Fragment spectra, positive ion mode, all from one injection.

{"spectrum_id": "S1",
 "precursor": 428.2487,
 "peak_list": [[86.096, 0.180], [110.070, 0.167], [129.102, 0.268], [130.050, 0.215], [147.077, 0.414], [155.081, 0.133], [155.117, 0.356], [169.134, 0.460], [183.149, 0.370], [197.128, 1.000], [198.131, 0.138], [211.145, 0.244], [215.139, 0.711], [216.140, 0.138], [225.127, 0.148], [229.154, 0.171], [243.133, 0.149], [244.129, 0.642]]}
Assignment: Likely formula C19H33N5O6 ([M+H]+, ion C19H34N5O6+). This scan alone may not settle the call. tR 2.3 min.
Peak formulas, by exact mass: m/z 86.096 C5H12N+ | m/z 110.070 C5H8N3+ | m/z 129.102 C6H13N2O+ | m/z 130.050 C5H8NO3+ | m/z 147.077 C5H11N2O3+ | m/z 155.081 C7H11N2O2+ | m/z 155.117 C8H15N2O+ | m/z 169.134 C9H17N2O+ | m/z 183.149 C10H19N2O+ | m/z 197.128 C10H17N2O2+ | m/z 211.145 C11H19N2O2+ | m/z 215.139 C10H19N2O3+ | m/z 225.127 C16H17O+ | m/z 229.154 C11H21N2O3+ | m/z 243.133 C11H19N2O4+ | m/z 244.129 C10H18N3O4+

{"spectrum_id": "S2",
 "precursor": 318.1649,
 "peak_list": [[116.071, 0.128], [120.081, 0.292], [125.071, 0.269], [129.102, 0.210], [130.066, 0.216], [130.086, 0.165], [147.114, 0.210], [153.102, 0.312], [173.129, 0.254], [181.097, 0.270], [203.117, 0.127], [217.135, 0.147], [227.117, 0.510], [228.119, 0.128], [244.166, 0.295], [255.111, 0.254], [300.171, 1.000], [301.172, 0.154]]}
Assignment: Mass differences fit C2H2O3 to 244.166. By mass alone: 116.071 C5H10NO2+. No formula scored well. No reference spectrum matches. tR 1.9 min.

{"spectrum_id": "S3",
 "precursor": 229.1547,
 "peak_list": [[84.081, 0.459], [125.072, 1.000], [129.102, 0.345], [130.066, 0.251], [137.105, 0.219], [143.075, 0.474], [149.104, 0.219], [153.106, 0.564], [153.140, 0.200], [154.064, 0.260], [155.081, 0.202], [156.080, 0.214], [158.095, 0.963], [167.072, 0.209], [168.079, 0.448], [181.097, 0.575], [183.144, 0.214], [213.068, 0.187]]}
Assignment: Tentative composition C11H21N2O3+. This scan alone may not settle the call. tR 2.0 min.
Peak formulas, by exact mass: m/z 84.081 C5H10N+ | m/z 125.072 C6H9N2O+ | m/z 129.102 C6H13N2O+ | m/z 130.066 C9H8N+ (loss of C2H13NO3) | m/z 153.140 C9H17N2+ (loss of C2H4O3) | m/z 155.081 C7H11N2O2+ (loss of C4H10O) | m/z 158.095 C11H12N+ (loss of H9NO3) | m/z 181.097 C9H13N2O2+ (loss of C2H8O)

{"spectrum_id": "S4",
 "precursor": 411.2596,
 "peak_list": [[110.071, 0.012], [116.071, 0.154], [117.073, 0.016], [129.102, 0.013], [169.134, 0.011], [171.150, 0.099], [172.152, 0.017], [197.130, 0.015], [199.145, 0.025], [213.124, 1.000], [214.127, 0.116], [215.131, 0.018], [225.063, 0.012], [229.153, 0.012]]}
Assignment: [M+H]+ of C20H34N4O5; probably CC(C)C(N)C(=O)NC(C(=O)N1CCCC1C(=O)N1CCCC1C(=O)O)C(C)C or a near isomer. Class: Polypeptides. tR 1.9 min.
Structure candidates for C20H34N4O5 [M+H]+, most likely first: CC(C)C(N)C(=O)NC(C(=O)N1CCCC1C(=O)N1CCCC1C(=O)O)C(C)C (0.78) | other (0.22)
Peak formulas, by exact mass: m/z 116.071 C5H10NO2+ | m/z 171.150 C9H19N2O+ | m/z 213.124 C10H17N2O3+

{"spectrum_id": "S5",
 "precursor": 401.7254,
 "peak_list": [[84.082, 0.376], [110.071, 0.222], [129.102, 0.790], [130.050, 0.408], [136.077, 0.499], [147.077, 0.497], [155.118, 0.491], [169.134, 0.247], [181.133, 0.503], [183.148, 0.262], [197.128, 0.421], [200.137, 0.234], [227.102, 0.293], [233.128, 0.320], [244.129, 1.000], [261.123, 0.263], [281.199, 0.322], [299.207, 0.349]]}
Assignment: By mass alone: 84.082 C5H10N+. Commonly read as 84.082 (lysine or pipecolate immonium), though other structures fit. No formula scored well. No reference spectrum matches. tR 2.4 min.

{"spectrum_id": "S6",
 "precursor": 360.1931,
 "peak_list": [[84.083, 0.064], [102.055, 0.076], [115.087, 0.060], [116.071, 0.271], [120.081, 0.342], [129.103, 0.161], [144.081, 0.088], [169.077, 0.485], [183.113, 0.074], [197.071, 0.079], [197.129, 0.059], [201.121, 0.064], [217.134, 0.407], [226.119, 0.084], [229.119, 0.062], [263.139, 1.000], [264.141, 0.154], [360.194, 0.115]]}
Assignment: [M+H]+ of C19H25N3O4; a weak lead is Pro-Phe-Pro, O=C(NC(Cc1ccccc1)C(=O)N1CCCC1C(=O)O)C1CCCN1 or something close to it. tR 2.6 min.
Structure candidates for C19H25N3O4 [M+H]+, most likely first: Pro-Phe-Pro, O=C(NC(Cc1ccccc1)C(=O)N1CCCC1C(=O)O)C1CCCN1 (0.37) | Phe-Pro-Pro, NC(Cc1ccccc1)C(=O)N1CCCC1C(=O)N1CCCC1C(=O)O (0.07) | Pro-Pro-Phe, O=C(O)C(Cc1ccccc1)NC(=O)C1CCCN1C(=O)C1CCCN1 (0.03) | other (0.53)
Peak formulas, by exact mass: m/z 84.083 C5H10N+ | m/z 102.055 C4H8NO2+ | m/z 115.087 C5H11N2O+ | m/z 116.071 C5H10NO2+ | m/z 120.081 C8H10N+ | m/z 129.103 C6H13N2O+ | m/z 144.081 C10H10N+ | m/z 169.077 C11H9N2+ | m/z 183.113 C9H15N2O2+ | m/z 197.071 C12H9N2O+ | m/z 197.129 C10H17N2O2+ | m/z 201.121 C9H17N2O3+ | m/z 217.134 C13H17N2O+ | m/z 226.119 C10H16N3O3+ | m/z 229.119 C10H17N2O4+ | m/z 263.139 C14H19N2O3+ (loss of C5H7NO) | m/z 360.194 C19H26N3O4+ (precursor)

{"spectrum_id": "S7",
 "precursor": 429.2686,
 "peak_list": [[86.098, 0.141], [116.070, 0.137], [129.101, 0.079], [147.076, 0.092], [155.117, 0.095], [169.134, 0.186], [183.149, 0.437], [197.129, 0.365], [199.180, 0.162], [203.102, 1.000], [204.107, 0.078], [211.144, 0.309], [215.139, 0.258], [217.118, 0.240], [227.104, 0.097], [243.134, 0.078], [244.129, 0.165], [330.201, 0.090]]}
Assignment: Tentative composition C20H37N4O6+. tR 2.1 min.
Peak formulas, by exact mass: m/z 86.098 C5H12N+ | m/z 116.070 C5H10NO2+ | m/z 129.101 C6H13N2O+ | m/z 147.076 C5H11N2O3+ | m/z 155.117 C8H15N2O+ | m/z 169.134 C9H17N2O+ | m/z 183.149 C10H19N2O+ | m/z 197.129 C10H17N2O2+ | m/z 199.180 C11H23N2O+ | m/z 203.102 C8H15N2O4+ | m/z 211.144 C11H19N2O2+ | m/z 215.139 C10H19N2O3+ | m/z 217.118 C9H17N2O4+ | m/z 227.104 C10H15N2O4+ | m/z 243.134 C11H19N2O4+ | m/z 244.129 C10H18N3O4+ | m/z 330.201 C15H28N3O5+ (loss of C5H9NO)

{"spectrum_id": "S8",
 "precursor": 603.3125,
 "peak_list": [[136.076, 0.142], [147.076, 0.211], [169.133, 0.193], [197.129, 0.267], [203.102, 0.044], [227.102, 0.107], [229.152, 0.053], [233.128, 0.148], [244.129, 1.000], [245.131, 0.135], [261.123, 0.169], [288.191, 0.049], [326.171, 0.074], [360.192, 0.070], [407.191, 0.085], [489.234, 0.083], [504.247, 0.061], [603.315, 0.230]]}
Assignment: [M+H]+ of C29H42N6O8; probably CC(C)C(N)C(=O)N1CCCC1C(=O)NC(Cc1ccc(O)cc1)C(=O)N1CCCC1C(=O)NC(CCC(N)=O)C(=O)O or a near isomer. Class: Polypeptides. tR 2.3 min.
Structure candidates for C29H42N6O8 [M+H]+, most likely first: CC(C)C(N)C(=O)N1CCCC1C(=O)NC(Cc1ccc(O)cc1)C(=O)N1CCCC1C(=O)NC(CCC(N)=O)C(=O)O (0.75) | other (0.25)
Peak formulas, by exact mass: m/z 136.076 C8H10NO+ | m/z 147.076 C5H11N2O3+ | m/z 169.133 C9H17N2O+ | m/z 197.129 C10H17N2O2+ | m/z 203.102 C8H15N2O4+ | m/z 229.152 C11H21N2O3+ | m/z 233.128 C13H17N2O2+ | m/z 244.129 C10H18N3O4+ | m/z 261.123 C14H17N2O3+ | m/z 288.191 C13H26N3O4+ | m/z 326.171 C15H24N3O5+ | m/z 489.234 C24H33N4O7+ | m/z 504.247 C24H34N5O7+ (loss of C5H9NO) | m/z 603.315 C29H43N6O8+ (precursor)

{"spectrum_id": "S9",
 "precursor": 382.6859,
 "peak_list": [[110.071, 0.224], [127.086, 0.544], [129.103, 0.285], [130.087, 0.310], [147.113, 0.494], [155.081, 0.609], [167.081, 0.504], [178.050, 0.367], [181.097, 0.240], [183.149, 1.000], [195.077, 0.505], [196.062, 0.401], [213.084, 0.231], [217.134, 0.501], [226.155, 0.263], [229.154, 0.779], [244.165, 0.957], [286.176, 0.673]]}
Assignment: No formula scored well. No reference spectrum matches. tR 1.9 min.

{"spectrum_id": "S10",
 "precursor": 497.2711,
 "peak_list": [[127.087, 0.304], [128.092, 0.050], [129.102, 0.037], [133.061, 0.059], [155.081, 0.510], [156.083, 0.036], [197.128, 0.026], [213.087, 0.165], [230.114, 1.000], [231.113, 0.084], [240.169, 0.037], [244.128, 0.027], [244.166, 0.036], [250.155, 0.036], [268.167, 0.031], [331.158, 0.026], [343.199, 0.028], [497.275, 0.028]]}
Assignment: [M+H]+ of C22H36N6O7; a weak lead is CCC(C)C(NC(=O)C1CCCN1C(=O)CN)C(=O)N1CCCC1C(=O)NC(CC(N)=O)C(=O)O or something close to it. Class: Polypeptides. tR 2.0 min.
Structure candidates for C22H36N6O7 [M+H]+, most likely first: CCC(C)C(NC(=O)C1CCCN1C(=O)CN)C(=O)N1CCCC1C(=O)NC(CC(N)=O)C(=O)O (0.30) | CC(C)CC(NC(=O)C1CCCN1C(=O)CN)C(=O)N1CCCC1C(=O)NC(CC(N)=O)C(=O)O (in silico) (0.10) | other (0.60)
Peak formulas, by exact mass: m/z 127.087 C6H11N2O+ | m/z 133.061 C4H9N2O3+ | m/z 155.081 C7H11N2O2+ | m/z 230.114 C9H16N3O4+ | m/z 231.113 C13H15N2O2+ | m/z 497.275 C22H37N6O7+ (precursor)

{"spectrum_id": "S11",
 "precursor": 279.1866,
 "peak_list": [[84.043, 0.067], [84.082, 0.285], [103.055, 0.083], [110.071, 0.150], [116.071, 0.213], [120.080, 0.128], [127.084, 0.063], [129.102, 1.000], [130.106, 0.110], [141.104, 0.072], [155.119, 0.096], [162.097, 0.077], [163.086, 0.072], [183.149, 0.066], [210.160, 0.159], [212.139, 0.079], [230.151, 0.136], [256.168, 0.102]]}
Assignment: By mass alone: 116.071 C5H10NO2+, 84.082 C5H10N+. Commonly read as 84.082 (lysine or pipecolate immonium), though other structures fit. No formula scored well. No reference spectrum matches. tR 2.5 min.

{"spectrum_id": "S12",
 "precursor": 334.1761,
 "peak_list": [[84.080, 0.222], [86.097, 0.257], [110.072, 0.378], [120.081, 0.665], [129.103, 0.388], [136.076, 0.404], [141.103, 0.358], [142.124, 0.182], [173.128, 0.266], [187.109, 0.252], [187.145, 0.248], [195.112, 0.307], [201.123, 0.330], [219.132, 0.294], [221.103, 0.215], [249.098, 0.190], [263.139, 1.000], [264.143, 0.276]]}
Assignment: Tentative composition C17H24N3O4+. tR 2.4 min.
Peak formulas, by exact mass: m/z 84.080 C5H10N+ | m/z 86.097 C5H12N+ | m/z 110.072 C5H8N3+ | m/z 120.081 C8H10N+ | m/z 129.103 C6H13N2O+ | m/z 136.076 C8H10NO+ | m/z 141.103 C7H13N2O+ | m/z 142.124 C8H16NO+ | m/z 173.128 C8H17N2O2+ | m/z 187.109 C8H15N2O3+ | m/z 187.145 C9H19N2O2+ | m/z 195.112 C10H15N2O2+ | m/z 201.123 C9H17N2O3+ | m/z 219.132 C9H19N2O4+ | m/z 263.139 C14H19N2O3+ (loss of C3H5NO)

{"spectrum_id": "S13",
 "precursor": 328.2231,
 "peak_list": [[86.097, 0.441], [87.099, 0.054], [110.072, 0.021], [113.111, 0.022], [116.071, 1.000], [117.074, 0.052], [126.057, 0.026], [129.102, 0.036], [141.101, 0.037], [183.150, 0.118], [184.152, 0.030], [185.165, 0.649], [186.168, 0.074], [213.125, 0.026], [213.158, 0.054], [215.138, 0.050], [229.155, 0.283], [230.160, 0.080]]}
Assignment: [M+H]+ of C16H29N3O4; a weak lead is Ile-Val-Pro, CCC(C)C(N)C(=O)NC(C(=O)N1CCCC1C(=O)O)C(C)C or something close to it. tR 1.9 min.
Structure candidates for C16H29N3O4 [M+H]+, most likely first: Val-Leu-Pro, CC(C)CC(NC(=O)C(N)C(C)C)C(=O)N1CCCC1C(=O)O (0.29) | Val-Ile-Pro, CCC(C)C(NC(=O)C(N)C(C)C)C(=O)N1CCCC1C(=O)O (0.14) | Ile-Val-Pro, CCC(C)C(N)C(=O)NC(C(=O)N1CCCC1C(=O)O)C(C)C (0.06) | Leu-Val-Pro, CC(C)CC(N)C(=O)NC(C(=O)N1CCCC1C(=O)O)C(C)C (0.05) | other (0.46)
Peak formulas, by exact mass: m/z 86.097 C5H12N+ | m/z 116.071 C5H10NO2+ | m/z 183.150 C10H19N2O+ | m/z 185.165 C10H21N2O+ | m/z 213.158 C11H21N2O2+ | m/z 215.138 C10H19N2O3+ | m/z 229.155 C11H21N2O3+ (loss of C5H9NO)

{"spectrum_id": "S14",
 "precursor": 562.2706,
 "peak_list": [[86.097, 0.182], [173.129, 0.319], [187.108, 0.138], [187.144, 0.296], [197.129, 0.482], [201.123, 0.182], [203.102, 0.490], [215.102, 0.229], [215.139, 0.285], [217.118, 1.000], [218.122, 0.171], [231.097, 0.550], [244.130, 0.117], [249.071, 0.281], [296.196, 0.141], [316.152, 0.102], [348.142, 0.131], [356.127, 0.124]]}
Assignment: Likely formula C23H39N5O11 ([M+H]+, ion C23H40N5O11+). This scan alone may not settle the call. tR 2.1 min.
Peak formulas, by exact mass: m/z 86.097 C5H12N+ | m/z 173.129 C8H17N2O2+ | m/z 187.108 C8H15N2O3+ | m/z 187.144 C9H19N2O2+ | m/z 197.129 C10H17N2O2+ | m/z 201.123 C9H17N2O3+ | m/z 203.102 C8H15N2O4+ | m/z 215.102 C9H15N2O4+ | m/z 215.139 C10H19N2O3+ | m/z 217.118 C9H17N2O4+ | m/z 231.097 C9H15N2O5+ | m/z 244.130 C10H18N3O4+ | m/z 316.152 C13H22N3O6+ | m/z 348.142 C13H22N3O8+

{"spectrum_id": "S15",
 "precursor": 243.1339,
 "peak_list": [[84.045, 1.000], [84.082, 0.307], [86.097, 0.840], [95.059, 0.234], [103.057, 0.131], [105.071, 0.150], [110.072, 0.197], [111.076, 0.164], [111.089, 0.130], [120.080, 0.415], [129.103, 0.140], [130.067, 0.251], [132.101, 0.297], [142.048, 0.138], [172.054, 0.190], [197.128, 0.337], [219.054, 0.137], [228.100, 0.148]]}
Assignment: Tentative composition C11H19N2O4+. tR 2.0 min.
Peak formulas, by exact mass: m/z 84.045 C4H6NO+ | m/z 84.082 C5H10N+ | m/z 86.097 C5H12N+ | m/z 95.059 C5H7N2+ | m/z 105.071 C8H9+ | m/z 120.080 C8H10N+ | m/z 129.103 C6H13N2O+ | m/z 130.067 C9H8N+ | m/z 132.101 C6H14NO2+ | m/z 197.128 C10H17N2O2+ (loss of CH2O2)

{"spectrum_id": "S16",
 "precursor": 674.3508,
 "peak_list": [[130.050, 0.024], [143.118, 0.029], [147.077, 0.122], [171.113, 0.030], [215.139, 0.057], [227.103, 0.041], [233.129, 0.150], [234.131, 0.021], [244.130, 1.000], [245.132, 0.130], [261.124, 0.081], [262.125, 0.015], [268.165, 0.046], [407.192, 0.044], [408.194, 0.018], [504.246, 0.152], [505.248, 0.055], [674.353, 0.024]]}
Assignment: [M+H]+ of C32H47N7O9; a weak lead is CC(N)C(=O)NC(C(=O)N1CCCC1C(=O)NC(Cc1ccc(O)cc1)C(=O)N1CCCC1C(=O)NC(CCC(N)=O)C(=O)O)C(C)C or something close to it. tR 2.5 min.
Structure candidates for C32H47N7O9 [M+H]+, most likely first: CC(N)C(=O)NC(C(=O)N1CCCC1C(=O)NC(Cc1ccc(O)cc1)C(=O)N1CCCC1C(=O)NC(CCC(N)=O)C(=O)O)C(C)C (0.51) | other (0.49)
Peak formulas, by exact mass: m/z 147.077 C5H11N2O3+ | m/z 215.139 C10H19N2O3+ | m/z 233.129 C13H17N2O2+ | m/z 261.124 C14H17N2O3+ | m/z 268.165 C13H22N3O3+

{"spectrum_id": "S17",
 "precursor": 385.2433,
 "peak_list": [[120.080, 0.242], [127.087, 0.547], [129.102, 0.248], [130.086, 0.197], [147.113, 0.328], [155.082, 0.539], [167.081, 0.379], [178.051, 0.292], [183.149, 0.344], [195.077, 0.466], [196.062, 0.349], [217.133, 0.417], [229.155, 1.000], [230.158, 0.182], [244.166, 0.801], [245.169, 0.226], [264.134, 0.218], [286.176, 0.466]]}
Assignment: Likely formula C18H32N4O5 ([M+H]+, ion C18H33N4O5+). Class: Polypeptides. This scan alone may not settle the call. tR 2.3 min.
Structure candidates for C18H32N4O5 [M+H]+, most likely first: CC(N)C(=O)N1CCCC1C(=O)NC(C(=O)NC(C(=O)O)C(C)C)C(C)C (in silico) (0.15) | other (0.85)
Peak formulas, by exact mass: m/z 120.080 C8H10N+ | m/z 127.087 C6H11N2O+ | m/z 129.102 C6H13N2O+ | m/z 130.086 C6H12NO2+ | m/z 147.113 C6H15N2O2+ | m/z 155.082 C7H11N2O2+ | m/z 167.081 C8H11N2O2+ | m/z 178.051 C9H8NO3+ | m/z 183.149 C10H19N2O+ | m/z 195.077 C9H11N2O3+ | m/z 196.062 C9H10NO4+ | m/z 229.155 C11H21N2O3+ | m/z 244.166 C11H22N3O3+ | m/z 286.176 C13H24N3O4+ (loss of C5H9NO)

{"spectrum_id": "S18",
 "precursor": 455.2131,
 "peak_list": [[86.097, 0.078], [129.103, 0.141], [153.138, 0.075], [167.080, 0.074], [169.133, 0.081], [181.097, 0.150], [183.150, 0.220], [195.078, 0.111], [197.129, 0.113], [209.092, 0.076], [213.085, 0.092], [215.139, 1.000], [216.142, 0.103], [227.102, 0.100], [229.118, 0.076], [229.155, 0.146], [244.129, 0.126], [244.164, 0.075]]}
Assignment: Likely formula C20H30N4O8 ([M+H]+, ion C20H31N4O8+). tR 2.3 min.
Structure candidates for C20H30N4O8 [M+H]+, most likely first: CC(C)C(NC(=O)C1CCCN1C(=O)C(CCC(=O)O)NC(=O)C1CCC(=O)N1)C(=O)O (in silico) (0.16) | other (0.84)
Peak formulas, by exact mass: m/z 86.097 C5H12N+ | m/z 129.103 C6H13N2O+ | m/z 153.138 C9H17N2+ | m/z 169.133 C9H17N2O+ | m/z 181.097 C9H13N2O2+ | m/z 183.150 C10H19N2O+ | m/z 195.078 C9H11N2O3+ | m/z 197.129 C10H17N2O2+ | m/z 209.092 C10H13N2O3+ | m/z 215.139 C10H19N2O3+ | m/z 227.102 C10H15N2O4+ | m/z 229.118 C10H17N2O4+ | m/z 229.155 C11H21N2O3+ | m/z 244.129 C10H18N3O4+ | m/z 244.164 C11H22N3O3+

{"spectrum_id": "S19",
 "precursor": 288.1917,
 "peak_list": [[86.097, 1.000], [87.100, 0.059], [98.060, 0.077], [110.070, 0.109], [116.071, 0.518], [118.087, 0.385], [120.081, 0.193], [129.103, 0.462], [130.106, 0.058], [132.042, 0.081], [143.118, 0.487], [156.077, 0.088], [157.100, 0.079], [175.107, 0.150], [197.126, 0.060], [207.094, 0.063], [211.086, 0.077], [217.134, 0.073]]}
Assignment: Likely formula C13H25N3O4 ([M+H]+, ion C13H26N3O4+). This scan alone may not settle the call. tR 1.9 min.
Structure candidates for C13H25N3O4 [M+H]+, most likely first: Leu-Gly-Val, CC(C)CC(N)C(=O)NCC(=O)NC(C(=O)O)C(C)C (0.14) | Gly-Ile-Val, CCC(C)C(NC(=O)CN)C(=O)NC(C(=O)O)C(C)C (0.11) | Gly-Leu-Val, CC(C)CC(NC(=O)CN)C(=O)NC(C(=O)O)C(C)C (0.09) | Ile-Gly-Val, CCC(C)C(N)C(=O)NCC(=O)NC(C(=O)O)C(C)C (0.04) | other (0.62)
Peak formulas, by exact mass: m/z 86.097 C5H12N+ | m/z 98.060 C5H8NO+ | m/z 110.070 C5H8N3+ | m/z 116.071 C5H10NO2+ | m/z 118.087 C5H12NO2+ | m/z 120.081 C8H10N+ | m/z 129.103 C6H13N2O+ | m/z 143.118 C7H15N2O+ | m/z 156.077 C6H10N3O2+ | m/z 157.100 C12H13+ | m/z 175.107 C7H15N2O3+ | m/z 217.134 C13H17N2O+ (loss of H9NO3)

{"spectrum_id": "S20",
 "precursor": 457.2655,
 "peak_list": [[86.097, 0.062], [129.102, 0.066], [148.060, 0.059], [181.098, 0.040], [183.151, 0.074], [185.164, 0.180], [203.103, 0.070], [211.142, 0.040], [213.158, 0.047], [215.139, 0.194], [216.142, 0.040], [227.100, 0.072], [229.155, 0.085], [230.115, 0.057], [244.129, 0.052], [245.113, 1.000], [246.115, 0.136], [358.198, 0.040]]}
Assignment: Likely formula C21H36N4O7 ([M+H]+, ion C21H37N4O7+). tR 2.2 min.
Peak formulas, by exact mass: m/z 86.097 C5H12N+ | m/z 129.102 C6H13N2O+ | m/z 148.060 C5H10NO4+ | m/z 181.098 C9H13N2O2+ | m/z 183.151 C10H19N2O+ | m/z 185.164 C10H21N2O+ | m/z 203.103 C8H15N2O4+ | m/z 213.158 C11H21N2O2+ | m/z 215.139 C10H19N2O3+ | m/z 229.155 C11H21N2O3+ | m/z 244.129 C10H18N3O4+ | m/z 245.113 C10H17N2O5+

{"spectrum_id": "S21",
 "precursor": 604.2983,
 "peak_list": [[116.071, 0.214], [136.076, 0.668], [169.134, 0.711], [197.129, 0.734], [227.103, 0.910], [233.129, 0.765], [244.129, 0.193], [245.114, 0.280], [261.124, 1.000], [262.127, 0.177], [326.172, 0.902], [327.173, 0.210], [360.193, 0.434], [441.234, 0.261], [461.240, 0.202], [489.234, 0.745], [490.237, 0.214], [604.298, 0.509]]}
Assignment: [M+H]+ of C29H41N5O9; probably beta-casochemotide-1, CC(C)C(NC(=O)C1CCCN1C(=O)C(N)Cc1ccc(O)cc1)C(=O)NC(CCC(=O)O)C(=O)N1CCCC1C(=O)O or a near isomer. Class: Polypeptides. tR 2.6 min.
Structure candidates for C29H41N5O9 [M+H]+, most likely first: beta-casochemotide-1, CC(C)C(NC(=O)C1CCCN1C(=O)C(N)Cc1ccc(O)cc1)C(=O)NC(CCC(=O)O)C(=O)N1CCCC1C(=O)O (0.74) | other (0.26)
Peak formulas, by exact mass: m/z 116.071 C5H10NO2+ | m/z 136.076 C8H10NO+ | m/z 169.134 C9H17N2O+ | m/z 197.129 C10H17N2O2+ | m/z 227.103 C10H15N2O4+ | m/z 233.129 C13H17N2O2+ | m/z 244.129 C10H18N3O4+ | m/z 245.114 C10H17N2O5+ | m/z 261.124 C14H17N2O3+ | m/z 489.234 C24H33N4O7+ | m/z 604.298 C29H42N5O9+ (precursor)

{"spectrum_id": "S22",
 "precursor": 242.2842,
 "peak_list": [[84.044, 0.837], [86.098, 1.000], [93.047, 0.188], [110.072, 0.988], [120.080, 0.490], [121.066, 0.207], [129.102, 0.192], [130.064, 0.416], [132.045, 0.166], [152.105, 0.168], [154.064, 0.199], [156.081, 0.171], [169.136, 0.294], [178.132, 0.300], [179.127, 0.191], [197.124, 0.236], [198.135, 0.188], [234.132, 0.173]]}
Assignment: Tentative composition C16H36N+. Much of the strong signal is not assigned to this ion. tR 1.8 min.

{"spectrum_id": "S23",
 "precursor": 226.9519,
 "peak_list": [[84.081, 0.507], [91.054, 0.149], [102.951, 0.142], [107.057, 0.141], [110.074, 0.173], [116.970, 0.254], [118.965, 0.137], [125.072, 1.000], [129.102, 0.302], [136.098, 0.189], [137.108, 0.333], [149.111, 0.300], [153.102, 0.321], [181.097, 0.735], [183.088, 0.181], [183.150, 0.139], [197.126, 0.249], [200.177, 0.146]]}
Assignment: Reads as inorganic or metal-containing ion. This scan alone may not settle the call. tR 1.8 min.

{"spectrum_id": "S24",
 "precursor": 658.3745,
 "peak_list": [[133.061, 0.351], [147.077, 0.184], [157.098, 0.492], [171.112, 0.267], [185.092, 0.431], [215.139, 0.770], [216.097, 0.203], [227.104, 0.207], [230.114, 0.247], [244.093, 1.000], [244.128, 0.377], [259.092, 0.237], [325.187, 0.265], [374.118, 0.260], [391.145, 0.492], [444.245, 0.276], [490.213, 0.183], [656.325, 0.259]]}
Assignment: Likely formula C29H51N7O10 ([M+H]+, ion C29H52N7O10+). This scan alone may not settle the call. tR 2.3 min.
Peak formulas, by exact mass: m/z 133.061 C4H9N2O3+ | m/z 147.077 C5H11N2O3+ | m/z 157.098 C7H13N2O2+ | m/z 171.112 C8H15N2O2+ | m/z 185.092 C8H13N2O3+ | m/z 215.139 C10H19N2O3+ | m/z 374.118 C14H20N3O9+ | m/z 391.145 C14H23N4O9+ | m/z 490.213 C19H32N5O10+

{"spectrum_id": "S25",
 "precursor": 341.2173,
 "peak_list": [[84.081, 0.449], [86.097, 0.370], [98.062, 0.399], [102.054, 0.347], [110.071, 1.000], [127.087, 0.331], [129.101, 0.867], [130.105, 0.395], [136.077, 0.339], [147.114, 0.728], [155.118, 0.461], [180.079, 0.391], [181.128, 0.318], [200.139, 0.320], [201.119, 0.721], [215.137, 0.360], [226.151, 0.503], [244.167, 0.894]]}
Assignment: By mass alone: 102.054 C4H8NO2+, 98.062 C5H8NO+, 86.097 C5H12N+, 84.081 C5H10N+. Commonly read as 86.097 (leucine or isoleucine immonium), 84.081 (lysine or pipecolate immonium), though other structures fit. No formula scored well. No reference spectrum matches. tR 2.1 min.

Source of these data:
Source given for the study: environmental samples
Acquired on: maXis
Preparation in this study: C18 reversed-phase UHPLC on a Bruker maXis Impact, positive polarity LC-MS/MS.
Material: bacterial isolate
Setting: cave
Data set: Cave Bacteria Metabolic Profiling
